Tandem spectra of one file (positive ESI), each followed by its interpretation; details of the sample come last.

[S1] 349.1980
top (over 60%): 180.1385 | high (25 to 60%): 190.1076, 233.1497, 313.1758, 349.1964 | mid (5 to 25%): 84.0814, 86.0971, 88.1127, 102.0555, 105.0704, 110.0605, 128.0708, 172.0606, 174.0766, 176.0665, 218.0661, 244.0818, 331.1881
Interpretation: Precursor loses H2O to 331.1881. Candidate ion formulas, none certain: C15H29N2O7+, score 0.76. Top candidate: [M+H]+ of C15H28N2O7. If C15H29N2O7+: main product ions: 331.1881 C15H27N2O6+, 313.1758 C15H25N2O5+, 233.1497 C10H21N2O4+, 218.0661 C8H12NO6+, 190.1076 C8H16NO4+, 180.1385 C11H18NO+, 174.0766 C7H12NO4+, 172.0606 C7H10NO4+, 128.0708 C6H10NO2+, 110.0605 C6H8NO+, 105.0704 C8H9+, 102.0555 C4H8NO2+, 88.1127 C5H14N+, 86.0971 C5H12N+, 84.0814 C5H10N+. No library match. Observed at 2.1 min.

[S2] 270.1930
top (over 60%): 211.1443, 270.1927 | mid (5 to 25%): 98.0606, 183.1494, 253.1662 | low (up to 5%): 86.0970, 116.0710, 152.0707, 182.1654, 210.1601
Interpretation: [M+H]+ of C12H23N5O2; a weak lead is cyclo(L-Leu-Arg), CC(C)CC1NC(=O)C(CCCNC(=N)N)NC1=O or something close to it. Class: Carboxylic acids and derivatives. Observed at 2.2 min.
Peak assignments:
  98.0606 C5H8NO+
  152.0707 C8H10NO2+
  183.1494 C10H19N2O+
  210.1601 C11H20N3O+
  211.1443 C11H19N2O2+
  253.1662 C12H21N4O2+
  270.1927 C12H24N5O2+ precursor
Possible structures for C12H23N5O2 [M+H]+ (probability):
  cyclo(L-Leu-Arg), CC(C)CC1NC(=O)C(CCCNC(=N)N)NC1=O (36%)
  CCC(C)C1NC(=O)C(CCCNC(=N)N)NC1=O (in silico) (8%)
  none of these (56%)

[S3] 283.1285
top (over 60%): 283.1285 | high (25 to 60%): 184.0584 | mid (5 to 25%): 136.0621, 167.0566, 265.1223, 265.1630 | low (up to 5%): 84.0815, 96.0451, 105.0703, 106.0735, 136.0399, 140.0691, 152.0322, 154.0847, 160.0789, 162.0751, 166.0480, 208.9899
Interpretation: C11H20N2NaO5+; most likely C11H20N2O5 as [M+Na]+. No structure assigned. Observed at 2.2 min.
Peak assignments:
  84.0815 C5H10N+
  96.0451 C5H6NO+
  105.0703 C8H9+
  136.0399 C7H6NO2+
  140.0691 C5H11NNaO2+
  152.0322 C5H7NNaO3+
  154.0847 C6H13NNaO2+
  166.0480 C6H9NNaO3+
  184.0584 C6H11NNaO4+
  283.1285 C11H20N2NaO5+ precursor

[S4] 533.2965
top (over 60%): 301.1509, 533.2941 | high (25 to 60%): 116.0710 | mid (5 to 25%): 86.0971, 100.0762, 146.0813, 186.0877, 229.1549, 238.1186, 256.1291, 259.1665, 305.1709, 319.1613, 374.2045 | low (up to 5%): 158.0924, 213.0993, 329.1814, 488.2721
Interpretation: Fragments with one fitting formula: 158.0924 C6H12N3O2+, 146.0813 C6H12NO3+, 116.0710 C5H10NO2+, 100.0762 C5H10NO+, 86.0971 C5H12N+. Often a marker: 86.0971 (leucine or isoleucine immonium); isomers are possible. Candidate ion formulas, none certain: C27H41N4O7+, score 0.19. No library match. Observed at 2.2 min.

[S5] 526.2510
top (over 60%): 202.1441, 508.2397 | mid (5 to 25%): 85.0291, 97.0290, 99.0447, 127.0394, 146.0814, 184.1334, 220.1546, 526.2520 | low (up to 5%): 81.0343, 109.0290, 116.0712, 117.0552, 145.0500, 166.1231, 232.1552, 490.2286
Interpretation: Precursor loses H2O to 508.2397, C12H20O10 to 202.1441. Candidate ion formulas, none certain: C22H40NO13+, score 0.78. Top candidate: [M+H]+ of C22H39NO13. If C22H40NO13+: main product ions: 508.2397 C22H38NO12+, 220.1546 C10H22NO4+, 202.1441 C10H20NO3+, 184.1334 C10H18NO2+, 146.0814 C6H12NO3+, 145.0500 C6H9O4+, 127.0394 C6H7O3+, 99.0447 C5H7O2+, 97.0290 C5H5O2+, 85.0291 C4H5O2+, 81.0343 C5H5O+. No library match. Observed at 2.2 min.

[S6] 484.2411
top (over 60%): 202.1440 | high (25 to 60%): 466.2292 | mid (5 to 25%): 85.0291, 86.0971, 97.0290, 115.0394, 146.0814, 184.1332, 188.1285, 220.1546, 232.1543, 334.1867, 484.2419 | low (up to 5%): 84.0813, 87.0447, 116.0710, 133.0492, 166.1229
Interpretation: Candidate ion formulas, none certain: C20H38NO12+, score 0.65. If C20H38NO12+: peaks explained: 466.2292 C20H36NO11+, 334.1867 C15H28NO7+, 232.1543 C11H22NO4+, 220.1546 C10H22NO4+, 202.1440 C10H20NO3+, 188.1285 C9H18NO3+, 184.1332 C10H18NO2+, 146.0814 C6H12NO3+, 133.0492 C5H9O4+, 116.0710 C5H10NO2+, 115.0394 C5H7O3+, 97.0290 C5H5O2+, 86.0971 C5H12N+, 85.0291 C4H5O2+. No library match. Observed at 2.2 min.

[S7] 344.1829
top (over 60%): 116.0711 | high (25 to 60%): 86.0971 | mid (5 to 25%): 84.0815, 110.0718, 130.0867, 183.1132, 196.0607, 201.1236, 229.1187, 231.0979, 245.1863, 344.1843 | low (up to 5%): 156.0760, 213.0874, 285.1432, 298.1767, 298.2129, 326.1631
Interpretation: [M+H]+ of C15H25N3O6; a weak lead is Leu-Asp-Pro, CC(C)CC(N)C(=O)NC(CC(=O)O)C(=O)N1CCCC1C(=O)O or something close to it. Class: Polypeptides. Observed at 2.2 min.
Peak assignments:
  84.0815 C5H10N+
  86.0971 C5H12N+
  110.0718 C5H8N3+
  116.0711 C5H10NO2+
  130.0867 C6H12NO2+
  183.1132 C9H15N2O2+
  196.0607 C9H10NO4+
  201.1236 C9H17N2O3+
  213.0874 C9H13N2O4+
  229.1187 C10H17N2O4+
  231.0979 C9H15N2O5+
  245.1863 C12H25N2O3+
  298.1767 C14H24N3O4+
  344.1843 C15H26N3O6+ precursor
Possible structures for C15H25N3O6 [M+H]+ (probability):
  Ile-Asp-Pro, CCC(C)C(N)C(=O)NC(CC(=O)O)C(=O)N1CCCC1C(=O)O (18%)
  Leu-Asp-Pro, CC(C)CC(N)C(=O)NC(CC(=O)O)C(=O)N1CCCC1C(=O)O (17%)
  none of these (65%)

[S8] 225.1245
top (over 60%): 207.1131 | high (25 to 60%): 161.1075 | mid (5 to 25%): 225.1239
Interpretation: Tentative composition C11H17N2O3+. A better scan would help confirm this. Observed at 2.2 min.
Peak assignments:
  161.1075 C10H13N2+
  207.1131 C11H15N2O2+
  225.1239 C11H17N2O3+ precursor

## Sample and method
Source: Mus musculus
Acquired on: Q Exactive
Study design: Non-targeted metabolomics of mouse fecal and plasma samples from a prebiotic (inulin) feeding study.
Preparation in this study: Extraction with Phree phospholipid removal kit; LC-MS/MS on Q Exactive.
This injection: material: feces; extract: Phree phospholipid removal kit; treatment: inulin prebiotic
Dataset: Plasma and Fecal Samples
Tags: metabolomics, plasma
